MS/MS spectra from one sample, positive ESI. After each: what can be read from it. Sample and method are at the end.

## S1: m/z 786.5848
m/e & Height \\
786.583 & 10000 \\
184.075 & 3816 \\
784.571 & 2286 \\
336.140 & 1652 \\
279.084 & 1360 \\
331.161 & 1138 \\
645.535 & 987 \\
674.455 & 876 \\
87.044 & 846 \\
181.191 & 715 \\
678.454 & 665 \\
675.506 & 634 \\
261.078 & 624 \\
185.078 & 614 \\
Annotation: Small ions: 87.044 C4H7O2+. RT = 12.3 min

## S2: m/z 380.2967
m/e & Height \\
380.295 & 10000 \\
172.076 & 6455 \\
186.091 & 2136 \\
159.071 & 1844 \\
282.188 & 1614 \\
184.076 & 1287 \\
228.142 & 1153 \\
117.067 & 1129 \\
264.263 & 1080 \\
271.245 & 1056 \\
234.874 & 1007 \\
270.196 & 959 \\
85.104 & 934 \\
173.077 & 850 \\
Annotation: Best ion formula, uncertain: C26H38NO+. This scan alone may not settle the call. RT = 8.3 min

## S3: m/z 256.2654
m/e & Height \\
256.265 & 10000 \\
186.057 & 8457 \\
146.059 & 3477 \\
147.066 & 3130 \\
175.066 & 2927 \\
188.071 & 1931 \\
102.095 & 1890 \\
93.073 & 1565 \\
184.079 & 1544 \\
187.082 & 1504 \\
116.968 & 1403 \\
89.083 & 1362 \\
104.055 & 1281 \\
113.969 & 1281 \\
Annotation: Best ion formula, uncertain: C16H34NO+. This scan alone may not settle the call. Some main peaks are unassigned, so the spectrum may be mixed. RT = 8.3 min

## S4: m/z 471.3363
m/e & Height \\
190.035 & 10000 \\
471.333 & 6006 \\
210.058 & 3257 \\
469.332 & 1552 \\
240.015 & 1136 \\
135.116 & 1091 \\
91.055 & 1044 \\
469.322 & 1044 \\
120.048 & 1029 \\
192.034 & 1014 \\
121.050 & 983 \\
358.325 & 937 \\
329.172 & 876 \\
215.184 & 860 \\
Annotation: Small ions: 91.055 C7H7+. RT = 10.9 min

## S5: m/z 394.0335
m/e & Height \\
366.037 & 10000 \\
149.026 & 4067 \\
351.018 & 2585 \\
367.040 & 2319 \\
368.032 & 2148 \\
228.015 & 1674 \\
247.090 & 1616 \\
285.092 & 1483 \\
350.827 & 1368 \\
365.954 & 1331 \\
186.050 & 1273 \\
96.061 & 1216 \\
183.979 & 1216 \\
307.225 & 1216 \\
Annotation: Losses from the precursor: CO to 366.037. RT = 4.0 min

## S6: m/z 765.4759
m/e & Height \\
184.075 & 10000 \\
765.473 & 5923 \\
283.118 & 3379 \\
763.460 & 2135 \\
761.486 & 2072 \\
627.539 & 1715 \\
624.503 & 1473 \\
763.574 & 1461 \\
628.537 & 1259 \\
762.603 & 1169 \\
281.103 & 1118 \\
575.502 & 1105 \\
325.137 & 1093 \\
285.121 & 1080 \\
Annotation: No annotation. RT = 10.0 min

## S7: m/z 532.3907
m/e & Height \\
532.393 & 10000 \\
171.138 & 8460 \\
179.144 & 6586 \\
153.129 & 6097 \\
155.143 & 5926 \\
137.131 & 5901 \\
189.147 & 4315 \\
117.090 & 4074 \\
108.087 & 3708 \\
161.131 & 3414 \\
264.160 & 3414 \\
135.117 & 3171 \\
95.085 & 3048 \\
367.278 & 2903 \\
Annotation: Small ions: 135.117 C10H15+. RT = 7.9 min

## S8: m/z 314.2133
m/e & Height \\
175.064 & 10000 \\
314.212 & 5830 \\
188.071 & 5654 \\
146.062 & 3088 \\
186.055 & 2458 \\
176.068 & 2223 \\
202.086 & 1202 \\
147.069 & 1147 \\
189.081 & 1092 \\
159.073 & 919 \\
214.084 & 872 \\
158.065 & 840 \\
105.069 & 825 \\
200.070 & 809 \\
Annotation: Ion C20H28NO2+, likely [M+H]+ of C20H27NO2; structure open. Class: Quinolines and derivatives. RT = 7.2 min.
Structure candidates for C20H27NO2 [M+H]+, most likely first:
- CCCCCCCCC=CCc1[nH]c2ccccc2c(=O)c1O (in silico): 15%
- 1-hydroxy-2-[(Z)-undec-4-enyl]quinolin-4-one, CCCCCCC=CCCCc1cc(=O)c2ccccc2n1O: 4%
- none of these: 81%
Peak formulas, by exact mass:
- 105.069 = C8H9+
- 186.055 = C11H8NO2+
- 188.071 = C11H10NO2+
- 200.070 = C12H10NO2+
- 202.086 = C12H12NO2+
- 314.212 = C20H28NO2+ precursor

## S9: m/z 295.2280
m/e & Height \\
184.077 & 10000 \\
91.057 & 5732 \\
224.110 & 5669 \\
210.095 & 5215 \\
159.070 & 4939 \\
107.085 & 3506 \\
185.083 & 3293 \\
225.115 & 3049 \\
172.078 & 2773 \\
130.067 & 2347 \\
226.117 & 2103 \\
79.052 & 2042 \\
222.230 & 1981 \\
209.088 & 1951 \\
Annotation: No confident match or formula. RT = 6.2 min

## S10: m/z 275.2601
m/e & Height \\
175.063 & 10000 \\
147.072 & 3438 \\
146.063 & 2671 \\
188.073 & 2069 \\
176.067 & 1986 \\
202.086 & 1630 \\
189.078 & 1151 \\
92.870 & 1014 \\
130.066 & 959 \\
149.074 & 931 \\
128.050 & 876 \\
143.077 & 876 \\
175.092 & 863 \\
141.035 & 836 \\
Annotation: No annotation. RT = 7.8 min

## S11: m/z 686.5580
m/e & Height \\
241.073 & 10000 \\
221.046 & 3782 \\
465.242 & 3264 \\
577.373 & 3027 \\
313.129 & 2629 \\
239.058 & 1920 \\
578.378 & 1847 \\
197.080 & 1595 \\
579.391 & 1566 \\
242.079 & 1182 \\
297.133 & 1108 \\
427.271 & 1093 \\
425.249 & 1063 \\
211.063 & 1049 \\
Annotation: Best ion formula, uncertain: C39H76NO8+. RT = 12.3 min

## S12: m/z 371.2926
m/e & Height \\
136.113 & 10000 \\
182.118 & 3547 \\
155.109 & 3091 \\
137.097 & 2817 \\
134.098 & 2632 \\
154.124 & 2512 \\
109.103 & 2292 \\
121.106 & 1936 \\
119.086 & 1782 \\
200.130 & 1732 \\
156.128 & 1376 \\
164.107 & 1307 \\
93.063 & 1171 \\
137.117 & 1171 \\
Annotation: Best ion formula, uncertain: C20H39N2O4+. Some main peaks are unassigned, so the spectrum may be mixed. RT = 7.9 min

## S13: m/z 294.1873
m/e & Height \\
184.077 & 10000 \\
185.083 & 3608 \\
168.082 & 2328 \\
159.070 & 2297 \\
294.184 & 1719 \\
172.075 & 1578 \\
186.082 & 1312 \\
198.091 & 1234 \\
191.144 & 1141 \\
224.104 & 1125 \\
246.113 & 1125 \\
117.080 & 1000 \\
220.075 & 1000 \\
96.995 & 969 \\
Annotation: Best ion formula, uncertain: C20H24NO+. This scan alone may not settle the call. RT = 6.2 min.
Peak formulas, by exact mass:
- 168.082 = C12H10N+
- 172.075 = C11H10NO+
- 184.077 = C12H10NO+
- 191.144 = C13H19O+
- 198.091 = C13H12NO+
- 294.184 = C20H24NO+ precursor

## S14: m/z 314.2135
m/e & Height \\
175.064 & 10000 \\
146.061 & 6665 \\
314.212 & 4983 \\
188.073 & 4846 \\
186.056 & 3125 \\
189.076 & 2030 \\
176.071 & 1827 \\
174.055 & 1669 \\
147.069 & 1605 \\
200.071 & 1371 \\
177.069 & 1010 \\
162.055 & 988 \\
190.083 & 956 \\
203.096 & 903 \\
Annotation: The ion is C20H28NO2+. This scan alone may not settle the call. RT = 10.7 min

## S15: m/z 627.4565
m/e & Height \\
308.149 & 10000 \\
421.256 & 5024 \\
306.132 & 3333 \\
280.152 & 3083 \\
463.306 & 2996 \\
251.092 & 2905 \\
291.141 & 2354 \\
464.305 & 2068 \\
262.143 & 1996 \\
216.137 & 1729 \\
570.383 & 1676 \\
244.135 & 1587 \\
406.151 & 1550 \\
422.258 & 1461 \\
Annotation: No annotation. RT = 9.0 min

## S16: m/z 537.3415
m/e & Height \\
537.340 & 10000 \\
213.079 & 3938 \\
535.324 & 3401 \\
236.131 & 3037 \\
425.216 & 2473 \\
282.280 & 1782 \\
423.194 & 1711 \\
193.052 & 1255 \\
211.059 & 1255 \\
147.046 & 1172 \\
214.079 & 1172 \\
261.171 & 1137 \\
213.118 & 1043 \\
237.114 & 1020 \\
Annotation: Best ion formula, uncertain: C28H50NaO8+. The call may need more than this one scan. RT = 9.2 min

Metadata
Organism listed for the study: Homo sapiens
Acquired on: maXis
Preparation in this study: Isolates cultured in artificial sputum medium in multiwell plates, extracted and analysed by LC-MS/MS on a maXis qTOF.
Material: culture
Medium: artificial sputum medium
Study: CF Strains ASM Media
